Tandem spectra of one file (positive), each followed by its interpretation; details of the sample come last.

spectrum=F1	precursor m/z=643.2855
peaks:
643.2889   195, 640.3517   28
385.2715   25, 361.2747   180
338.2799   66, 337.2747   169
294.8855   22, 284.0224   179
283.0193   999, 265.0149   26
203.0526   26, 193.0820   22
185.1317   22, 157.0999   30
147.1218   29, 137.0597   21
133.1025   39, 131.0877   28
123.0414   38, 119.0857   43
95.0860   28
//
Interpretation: Likely the lipid LPI 20:4 (C29H49O12P, [M+Na]+). (p = 0.84). Elutes at 6.0 min.
Annotated peaks: m/z 119.0857 C9H11+ | m/z 283.0193 C6H13NaO9P+ | m/z 337.2747 C21H37O3+ | m/z 361.2747 C23H37O3+ | m/z 643.2889 C29H49NaO12P+ precursor

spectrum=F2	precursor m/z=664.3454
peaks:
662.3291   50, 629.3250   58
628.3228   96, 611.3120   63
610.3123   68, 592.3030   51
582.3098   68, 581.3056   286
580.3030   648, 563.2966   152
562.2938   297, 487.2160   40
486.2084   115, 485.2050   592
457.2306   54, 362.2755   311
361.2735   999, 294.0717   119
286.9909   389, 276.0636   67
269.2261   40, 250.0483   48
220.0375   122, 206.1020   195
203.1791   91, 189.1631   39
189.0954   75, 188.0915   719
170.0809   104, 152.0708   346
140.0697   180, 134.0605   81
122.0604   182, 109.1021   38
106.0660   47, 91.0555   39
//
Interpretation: C31H55NO12P+; most likely C31H54NO12P as [M+H]+. No structure assigned. (p = 0.80). Elutes at 6.1 min.
Structure candidates for C31H54NO12P [M+H]+, most likely first: CCCCCC=CCC=CCC=CCC=CCCCC(=O)OC(CO)COP(=O)(O)OCCNCC1(O)OCC(O)C(O)C1O (in silico) 13% | CCCCCC=CCC=CCC=CCC=CCCCC(=O)OCC(O)COP(=O)(O)OCCNCC1(O)OCC(O)C(O)C1O (in silico) 6% | other 81%
Annotated peaks: m/z 106.0660 C7H8N+ | m/z 122.0604 C7H8NO+ | m/z 134.0605 C8H8NO+ | m/z 140.0697 C7H10NO2+ | m/z 152.0708 C8H10NO2+ | m/z 170.0809 C8H12NO3+ | m/z 188.0915 C8H14NO4+ | m/z 203.1791 C15H23+ | m/z 206.1020 C8H16NO5+ | m/z 220.0375 C7H11NO5P+ | m/z 250.0483 C8H13NO6P+ | m/z 269.2261 C20H29+ | m/z 276.0636 C10H15NO6P+ | m/z 361.2735 C23H37O3+ | m/z 562.2938 C30H45NO7P+ (CH10O5 lost) | m/z 563.2966 C27H48O10P+ (C4H7NO2 lost) | m/z 580.3030 C30H47NO8P+ (CH8O4 lost) | m/z 592.3030 C31H47NO8P+ (H8O4 lost) | m/z 610.3123 C31H49NO9P+ (3 H2O lost) | m/z 628.3228 C31H51NO10P+ (2 H2O lost)

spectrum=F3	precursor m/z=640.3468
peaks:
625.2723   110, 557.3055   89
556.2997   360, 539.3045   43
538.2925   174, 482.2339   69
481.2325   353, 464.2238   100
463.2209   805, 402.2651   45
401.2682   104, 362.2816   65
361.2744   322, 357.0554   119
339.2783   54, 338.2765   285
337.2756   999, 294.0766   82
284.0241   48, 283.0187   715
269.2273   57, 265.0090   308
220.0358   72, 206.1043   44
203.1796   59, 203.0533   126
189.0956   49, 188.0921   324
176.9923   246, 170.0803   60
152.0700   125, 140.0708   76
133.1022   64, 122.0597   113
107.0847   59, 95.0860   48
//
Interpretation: Tentative composition C29H55NO12P+. Elutes at 6.1 min.

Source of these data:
Source: Mus musculus
MS platform: maXis
Preparation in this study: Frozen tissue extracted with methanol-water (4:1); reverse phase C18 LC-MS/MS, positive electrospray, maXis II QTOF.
Sex: female
Medium: normal chow
Latitude and longitude as deposited: 32.88 N, 117.23 W
Treatment: gavage of labeled Leu-CA
Material: liver
Method: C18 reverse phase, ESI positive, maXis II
Extract: methanol-water (4:1)
Dataset: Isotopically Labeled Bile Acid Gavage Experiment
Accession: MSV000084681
